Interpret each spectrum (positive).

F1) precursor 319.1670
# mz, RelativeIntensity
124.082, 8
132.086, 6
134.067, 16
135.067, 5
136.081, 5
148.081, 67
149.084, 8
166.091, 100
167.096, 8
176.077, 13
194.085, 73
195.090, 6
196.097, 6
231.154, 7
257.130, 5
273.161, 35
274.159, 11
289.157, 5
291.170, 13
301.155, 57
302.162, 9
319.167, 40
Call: Composition C17H23N2O4+; not identified further. A better scan would help confirm this. Some main peaks are unassigned, so the spectrum may be mixed. Retention time: 199 s.

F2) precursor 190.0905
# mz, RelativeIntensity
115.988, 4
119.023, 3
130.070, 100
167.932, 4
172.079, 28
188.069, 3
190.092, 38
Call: Ion formula probably C8H16NO2S+. A better scan would help confirm this. Some main peaks are unassigned, so the spectrum may be mixed. Retention time: 201 s.

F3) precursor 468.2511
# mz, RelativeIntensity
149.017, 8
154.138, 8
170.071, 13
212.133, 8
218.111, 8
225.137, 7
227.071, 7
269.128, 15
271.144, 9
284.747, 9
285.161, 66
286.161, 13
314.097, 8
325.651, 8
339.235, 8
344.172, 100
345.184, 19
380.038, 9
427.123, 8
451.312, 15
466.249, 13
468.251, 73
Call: Tentative formulas, best first: C24H39NO6P+ (60% of fragment height). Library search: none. Retention time: 202 s.

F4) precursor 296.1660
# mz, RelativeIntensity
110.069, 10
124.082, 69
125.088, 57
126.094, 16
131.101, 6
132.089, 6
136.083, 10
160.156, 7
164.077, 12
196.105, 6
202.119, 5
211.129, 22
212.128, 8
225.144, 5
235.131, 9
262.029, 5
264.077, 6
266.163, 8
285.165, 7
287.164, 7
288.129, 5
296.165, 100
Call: Ion formula probably C19H22NO2+. A better scan would help confirm this. Some main peaks are unassigned, so the spectrum may be mixed. Retention time: 217 s.

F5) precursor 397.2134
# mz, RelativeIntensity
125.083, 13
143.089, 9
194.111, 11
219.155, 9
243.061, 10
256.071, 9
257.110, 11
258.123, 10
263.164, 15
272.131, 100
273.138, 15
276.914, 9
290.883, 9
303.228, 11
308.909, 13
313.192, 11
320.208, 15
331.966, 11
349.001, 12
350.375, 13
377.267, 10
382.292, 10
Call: Ion formula probably C23H29N2O4+. Retention time: 229 s.

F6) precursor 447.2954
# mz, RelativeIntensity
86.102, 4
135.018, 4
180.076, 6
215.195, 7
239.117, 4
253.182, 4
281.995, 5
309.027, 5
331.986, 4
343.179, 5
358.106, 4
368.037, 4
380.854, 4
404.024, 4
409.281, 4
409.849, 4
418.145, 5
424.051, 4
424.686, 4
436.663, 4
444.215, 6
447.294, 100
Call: Ion formula probably C21H44NaO8+. Another ion of the same compound would help confirm this. Retention time: 234 s.

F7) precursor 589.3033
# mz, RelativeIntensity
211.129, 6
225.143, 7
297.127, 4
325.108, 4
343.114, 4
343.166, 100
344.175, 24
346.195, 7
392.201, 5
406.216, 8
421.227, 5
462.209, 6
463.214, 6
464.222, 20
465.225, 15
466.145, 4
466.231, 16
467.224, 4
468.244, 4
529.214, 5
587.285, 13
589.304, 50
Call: C33H41N4O6+; most likely C33H40N4O6 as [M+H]+. No structure assigned. (p = 0.83). Retention time: 241 s.
Possible structures for C33H40N4O6 [M+H]+ (probability): C=CC1=C(C)C(CC2=NC(=Cc3[nH]c(CC4NC(=O)C(C)=C4CC)c(C)c3CCC(=O)O)C(CCC(=O)O)=C2C)NC1=O 43%; C=CC1=C(C)C(=O)NC1CC1=NC(=Cc2[nH]c(CC3NC(=O)C(CC)=C3C)c(C)c2CCC(=O)O)C(CCC(=O)O)=C1C 7%; none of these 50%
Annotated peaks: m/z 211.129 C7H19N2O5+; m/z 225.143 C8H21N2O5+; m/z 297.127 C22H17O+; m/z 343.166 C19H23N2O4+; m/z 344.175 C22H22N3O+; m/z 392.201 C28H26NO+; m/z 406.216 C29H28NO+; m/z 421.227 C29H29N2O+; m/z 462.209 C31H28NO3+; m/z 463.214 C28H31O6+; m/z 465.225 C28H33O6+; m/z 466.231 C26H32N3O5+; m/z 467.224 C31H31O4+; m/z 589.304 precursor

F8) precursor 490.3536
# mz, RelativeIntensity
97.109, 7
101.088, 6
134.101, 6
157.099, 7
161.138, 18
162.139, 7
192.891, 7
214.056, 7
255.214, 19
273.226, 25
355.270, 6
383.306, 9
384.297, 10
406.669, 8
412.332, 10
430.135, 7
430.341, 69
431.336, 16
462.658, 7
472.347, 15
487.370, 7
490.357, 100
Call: Ion formula probably C29H48NO5+. Retention time: 244 s.

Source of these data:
Organism: Homo sapiens
MS platform: impact
This injection: time: day 12; material: feces; extract: ethanol-water (9:1); method: C18 reverse phase, ESI positive, Maxis Impact HD; clinical group: healthy
Title: Malawi Legume Study
Keywords: Stool, metabolomics
